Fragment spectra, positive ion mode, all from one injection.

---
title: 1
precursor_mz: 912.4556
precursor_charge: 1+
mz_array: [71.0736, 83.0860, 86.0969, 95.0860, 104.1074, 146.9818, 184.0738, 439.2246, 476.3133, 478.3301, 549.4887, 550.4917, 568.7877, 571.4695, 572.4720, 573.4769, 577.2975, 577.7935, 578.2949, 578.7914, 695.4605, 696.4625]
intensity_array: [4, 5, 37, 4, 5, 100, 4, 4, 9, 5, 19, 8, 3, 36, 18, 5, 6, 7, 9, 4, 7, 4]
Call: Fragments with one fitting formula: 104.1074 C5H14NO+, 86.0969 C5H12N+. Formula: undetermined. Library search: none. Elutes at 64.4 min.

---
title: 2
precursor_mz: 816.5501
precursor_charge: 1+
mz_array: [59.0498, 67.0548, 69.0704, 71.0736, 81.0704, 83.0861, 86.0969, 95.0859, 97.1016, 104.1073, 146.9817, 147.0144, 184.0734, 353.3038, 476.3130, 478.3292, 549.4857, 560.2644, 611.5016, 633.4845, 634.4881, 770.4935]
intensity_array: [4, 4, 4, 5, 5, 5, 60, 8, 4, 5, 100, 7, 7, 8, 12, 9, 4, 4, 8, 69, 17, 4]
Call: Likely formula C45H80NO8P ([M+Na]+, ion C45H80NNaO8P+). Likely class: Glycerophospholipids. This scan alone may not settle the call. Elutes at 64.8 min.
Fragment ions: 67.0548 = C5H7+; 69.0704 = C5H9+; 81.0704 = C6H9+; 83.0861 = C6H11+; 86.0969 = C5H12N+; 95.0859 = C7H11+; 104.1073 = C5H14NO+; 146.9817 = C2H5NaO4P+; 353.3038 = C20H42NaO3+; 476.3130 = C22H48NNaO6P+; 549.4857 = C33H66NaO4+; 633.4845 = C33H71NaO7P+ loss of C12H9NO

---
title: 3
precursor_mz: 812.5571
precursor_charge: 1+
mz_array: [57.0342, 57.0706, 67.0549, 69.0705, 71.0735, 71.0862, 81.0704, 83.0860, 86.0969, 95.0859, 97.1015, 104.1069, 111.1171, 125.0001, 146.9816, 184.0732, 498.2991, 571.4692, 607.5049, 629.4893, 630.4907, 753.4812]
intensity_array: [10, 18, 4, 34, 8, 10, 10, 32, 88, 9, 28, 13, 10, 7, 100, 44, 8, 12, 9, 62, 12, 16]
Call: Probably PC O-38:7, C46H80NO7P, as [M+Na]+. Elutes at 64.9 min.
Fragment ions: 57.0342 = C3H5O+; 57.0706 = C4H9+; 67.0549 = C5H7+; 69.0705 = C5H9+; 71.0862 = C5H11+; 81.0704 = C6H9+; 83.0860 = C6H11+; 86.0969 = C5H12N+; 95.0859 = C7H11+; 97.1015 = C7H13+; 104.1069 = C5H14NO+; 111.1171 = C8H15+; 146.9816 = C2H5NaO4P+; 498.2991 = C26H45NO6P+; 629.4893 = C34H71NaO6P+ loss of C12H9NO

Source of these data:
Organism or sample type: Vulcanidas insolatus
Mass spectrometer: Q Exactive
Preparation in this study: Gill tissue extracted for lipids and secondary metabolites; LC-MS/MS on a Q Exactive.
Material: gill tissue
Study: Bathymodiolus comp
